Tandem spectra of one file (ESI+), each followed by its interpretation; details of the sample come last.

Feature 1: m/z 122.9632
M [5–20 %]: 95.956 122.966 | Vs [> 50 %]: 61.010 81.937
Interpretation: Likely inorganic or metal-containing ion. A better scan would help confirm this. Elutes at 2085 s.

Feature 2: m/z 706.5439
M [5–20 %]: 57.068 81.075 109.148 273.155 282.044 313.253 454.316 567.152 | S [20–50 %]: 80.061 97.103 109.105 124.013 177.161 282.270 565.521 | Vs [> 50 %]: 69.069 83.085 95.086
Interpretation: Ion formula probably C38H77NO8P+. Likely class: Glycerophospholipids. Elutes at 1745 s.
Fragment ions: 565.521 C36H69O4+ | 313.253 C22H33O+ | 97.103 C7H13+ | 95.086 C7H11+ | 83.085 C6H11+ | 69.069 C5H9+ | 57.068 C4H9+

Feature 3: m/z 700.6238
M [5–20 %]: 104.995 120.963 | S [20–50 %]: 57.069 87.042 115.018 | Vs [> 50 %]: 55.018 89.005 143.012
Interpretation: Small ions: 87.042 C4H7O2+, 57.069 C4H9+, 55.018 C3H3O+. No confident formula. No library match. Elutes at 1725 s.

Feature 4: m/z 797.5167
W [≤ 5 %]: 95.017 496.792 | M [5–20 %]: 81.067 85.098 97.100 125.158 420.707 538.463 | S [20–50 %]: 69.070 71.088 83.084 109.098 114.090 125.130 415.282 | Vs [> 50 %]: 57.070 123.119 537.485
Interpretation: Ion formula probably C40H78O13P+. This ion alone may not settle the call. Elutes at 2031 s.
Fragment ions: 97.100 C7H13+ | 83.084 C6H11+ | 69.070 C5H9+ | 57.070 C4H9+

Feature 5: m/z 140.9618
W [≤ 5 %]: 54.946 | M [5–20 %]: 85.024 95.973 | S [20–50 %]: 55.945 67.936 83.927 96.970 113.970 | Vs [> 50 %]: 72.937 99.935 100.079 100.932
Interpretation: Likely inorganic or metal-containing ion. A better scan would help confirm this. Elutes at 2084 s.

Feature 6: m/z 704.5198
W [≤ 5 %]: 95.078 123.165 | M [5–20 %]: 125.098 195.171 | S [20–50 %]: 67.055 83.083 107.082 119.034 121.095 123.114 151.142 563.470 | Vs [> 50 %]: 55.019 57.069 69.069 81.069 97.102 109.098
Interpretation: Likely formula C38H71O8P ([M+NH4]+, ion C38H75NO8P+). Likely class: Glycerophospholipids. Elutes at 1763 s.
Fragment ions: 563.470 C35H63O5+ | 119.034 C4H7O4+ | 97.102 C7H13+ | 81.069 C6H9+ | 69.069 C5H9+ | 67.055 C5H7+ | 57.069 C4H9+ | 55.019 C3H3O+

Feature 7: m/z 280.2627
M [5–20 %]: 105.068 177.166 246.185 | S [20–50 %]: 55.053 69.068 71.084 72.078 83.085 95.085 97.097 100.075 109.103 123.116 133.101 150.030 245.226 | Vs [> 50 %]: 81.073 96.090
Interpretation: Likely formula C18H33NO ([M+H]+, ion C18H34NO+). Elutes at 1704 s.
Fragment ions: 245.226 C18H29+ | 177.166 C13H21+ | 133.101 C10H13+ | 123.116 C9H15+ | 105.068 C8H9+ | 100.075 C5H10NO+ | 95.085 C7H11+ | 83.085 C6H11+ | 71.084 C5H11+ | 69.068 C5H9+ | 55.053 C4H7+

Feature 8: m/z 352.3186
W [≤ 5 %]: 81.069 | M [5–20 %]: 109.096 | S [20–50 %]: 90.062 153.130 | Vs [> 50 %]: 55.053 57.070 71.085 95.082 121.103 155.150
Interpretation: Ion formula probably C22H42NO2+. A better scan would help confirm this. Some main peaks are unassigned, so the spectrum may be mixed. Elutes at 1711 s.

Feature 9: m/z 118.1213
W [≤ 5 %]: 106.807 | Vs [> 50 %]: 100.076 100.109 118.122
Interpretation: Composition C6H16NO+; not identified further. A better scan would help confirm this. Elutes at 2044 s.

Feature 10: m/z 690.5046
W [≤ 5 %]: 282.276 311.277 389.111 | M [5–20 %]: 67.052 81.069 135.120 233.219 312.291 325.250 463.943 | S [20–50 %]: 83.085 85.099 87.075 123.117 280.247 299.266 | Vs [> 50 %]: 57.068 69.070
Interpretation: Likely formula C37H69O8P ([M+NH4]+, ion C37H73NO8P+). Likely class: Glycerophospholipids. Elutes at 2029 s.
Fragment ions: 312.291 C19H38NO2+ | 123.117 C9H15+ | 83.085 C6H11+ | 81.069 C6H9+ | 69.070 C5H9+ | 57.068 C4H9+

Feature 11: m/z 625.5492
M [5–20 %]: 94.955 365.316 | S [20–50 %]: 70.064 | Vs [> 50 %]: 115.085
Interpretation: [M+H]+ of C37H72N2O5; probably NAOrn 15:0/17:0, CCCCCCCCCCCCCCC(=O)OC(CCCCCCCC)CCCCCCCC(=O)NC(CCCN)C(=O)O or a near isomer. Likely class: Carboxylic acids and derivatives. Elutes at 2019 s.
Fragment ions: 365.316 C22H41N2O2+ | 115.085 C5H11N2O+ | 70.064 C4H8N+

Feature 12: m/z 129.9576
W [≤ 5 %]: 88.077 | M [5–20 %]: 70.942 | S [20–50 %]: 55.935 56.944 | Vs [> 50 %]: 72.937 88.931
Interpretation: Likely inorganic or metal-containing ion. Elutes at 2071 s.

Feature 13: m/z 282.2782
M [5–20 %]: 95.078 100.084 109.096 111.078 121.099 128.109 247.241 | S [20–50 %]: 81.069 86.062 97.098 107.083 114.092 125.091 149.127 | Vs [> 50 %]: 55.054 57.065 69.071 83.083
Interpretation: Likely formula C18H35NO ([M+H]+, ion C18H36NO+). Some main peaks are unassigned, so the spectrum may be mixed. Elutes at 1734 s.

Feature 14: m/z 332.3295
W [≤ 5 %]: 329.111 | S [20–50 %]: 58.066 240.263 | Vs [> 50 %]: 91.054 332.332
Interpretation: Tentatively Benzyl-dimethyl-tetradecylammonium, CCCCCCCCCCCCCC[N+](C)(C)Cc1ccccc1 or a related isomer (C23H42N, [M]+). Likely class: Benzene and substituted derivatives. Elutes at 1774 s.
Fragment ions: 332.332 C23H42N+ precursor | 91.054 C7H7+ | 58.066 C3H8N+
Structure candidates for C23H42N [M]+, most likely first: Benzyl-dimethyl-tetradecylammonium, CCCCCCCCCCCCCC[N+](C)(C)Cc1ccccc1 0.70 | something else 0.30

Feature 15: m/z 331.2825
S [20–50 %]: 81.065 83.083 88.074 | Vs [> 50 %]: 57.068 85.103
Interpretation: Likely formula C19H38O4 ([M+H]+, ion C19H39O4+). Elutes at 1718 s.
Fragment ions: 85.103 C6H13+ | 57.068 C4H9+
Structure candidates for C19H38O4 [M+H]+, most likely first: 2-(2-hydroxyethoxy)ethyl pentadecanoate, CCCCCCCCCCCCCCC(=O)OCCOCCO 0.44 | something else 0.56

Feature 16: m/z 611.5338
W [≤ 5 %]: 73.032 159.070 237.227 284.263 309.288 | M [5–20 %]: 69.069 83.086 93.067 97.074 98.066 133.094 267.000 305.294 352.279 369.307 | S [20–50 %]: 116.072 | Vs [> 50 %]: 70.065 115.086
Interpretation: Likely formula C36H70N2O5 ([M+H]+, ion C36H71N2O5+). Likely class: Carboxylic acids and derivatives. A better scan would help confirm this. Elutes at 2026 s.
Fragment ions: 369.307 C21H41N2O3+ | 305.294 C20H37N2+ | 116.072 C5H10NO2+ | 115.086 C5H11N2O+ | 93.067 C2H9N2O2+ | 83.086 C6H11+ | 70.065 C4H8N+ | 69.069 C5H9+
Structure candidates for C36H70N2O5 [M+H]+, most likely first: CCCCCCCCCCCCCCCC(=O)OC(CCCCCCC)CCCCCCC(=O)NC(CCCN)C(=O)O 0.08 | CCCCCCCCCCCCCCCC(=O)OC(CCCCCCCCCCCC)CC(=O)NC(CCCN)C(=O)O (in silico) 0.06 | something else 0.86

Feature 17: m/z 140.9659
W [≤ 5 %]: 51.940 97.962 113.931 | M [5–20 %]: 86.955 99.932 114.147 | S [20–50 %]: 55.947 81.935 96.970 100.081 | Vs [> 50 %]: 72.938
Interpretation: Likely inorganic or metal-containing ion. A better scan would help confirm this. Elutes at 2081 s.

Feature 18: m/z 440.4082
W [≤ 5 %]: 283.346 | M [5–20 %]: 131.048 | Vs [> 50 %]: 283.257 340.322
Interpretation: Ion formula probably C27H54NO3+. A better scan would help confirm this. Elutes at 1766 s.

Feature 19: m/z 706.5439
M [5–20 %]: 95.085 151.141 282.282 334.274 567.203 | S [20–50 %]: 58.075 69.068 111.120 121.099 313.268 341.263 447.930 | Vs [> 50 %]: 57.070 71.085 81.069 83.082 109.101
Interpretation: Ion formula probably C38H77NO8P+. Elutes at 2034 s.
Fragment ions: 334.274 C21H36NO2+ | 282.282 C18H36NO+ | 121.099 C9H13+ | 109.101 C8H13+ | 95.085 C7H11+ | 81.069 C6H9+ | 71.085 C5H11+ | 69.068 C5H9+ | 57.070 C4H9+

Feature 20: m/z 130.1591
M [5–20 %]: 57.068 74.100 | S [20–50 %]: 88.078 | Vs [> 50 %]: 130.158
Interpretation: Ion formula probably C8H20N+. Elutes at 2035 s.

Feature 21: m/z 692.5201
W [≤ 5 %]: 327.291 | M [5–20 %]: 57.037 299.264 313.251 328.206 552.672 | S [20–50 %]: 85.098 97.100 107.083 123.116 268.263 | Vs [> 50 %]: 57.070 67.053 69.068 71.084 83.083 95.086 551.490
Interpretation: Likely the lipid PE 32:0 (C37H74NO8P, [M+H]+). Elutes at 1720 s.
Fragment ions: 313.251 C22H33O+ | 268.263 C17H34NO+ | 123.116 C9H15+ | 97.100 C7H13+ | 95.086 C7H11+ | 71.084 C5H11+ | 69.068 C5H9+ | 67.053 C5H7+ | 57.070 C4H9+

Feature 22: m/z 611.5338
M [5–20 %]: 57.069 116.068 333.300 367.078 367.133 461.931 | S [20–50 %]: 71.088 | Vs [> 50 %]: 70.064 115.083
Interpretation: Composition C36H71N2O5+; not identified further. A better scan would help confirm this. Elutes at 1745 s.

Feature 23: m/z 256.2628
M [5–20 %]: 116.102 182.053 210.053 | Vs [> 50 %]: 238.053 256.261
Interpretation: Composition C16H34NO+; not identified further. A better scan would help confirm this. Some main peaks are unassigned, so the spectrum may be mixed. Elutes at 1741 s.

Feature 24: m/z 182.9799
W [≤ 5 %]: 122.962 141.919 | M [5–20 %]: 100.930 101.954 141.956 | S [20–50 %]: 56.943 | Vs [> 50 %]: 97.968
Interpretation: Likely inorganic or metal-containing ion. Elutes at 2084 s.

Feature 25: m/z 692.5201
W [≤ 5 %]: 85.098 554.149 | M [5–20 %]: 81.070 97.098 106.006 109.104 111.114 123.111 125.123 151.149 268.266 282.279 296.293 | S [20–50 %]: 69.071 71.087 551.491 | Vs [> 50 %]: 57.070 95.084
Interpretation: Likely the lipid PE 32:0 (C37H74NO8P, [M+H]+). Elutes at 1761 s.
Fragment ions: 296.293 C19H38NO+ | 282.279 C18H36NO+ | 268.266 C17H34NO+ | 151.149 C11H19+ | 95.084 C7H11+ | 81.070 C6H9+ | 71.087 C5H11+ | 69.071 C5H9+ | 57.070 C4H9+

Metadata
Source: Streptomyces sp.
MS platform: 6530A Q-TOF LC/MS
Dataset: Mexican Actinobacterial Isolates
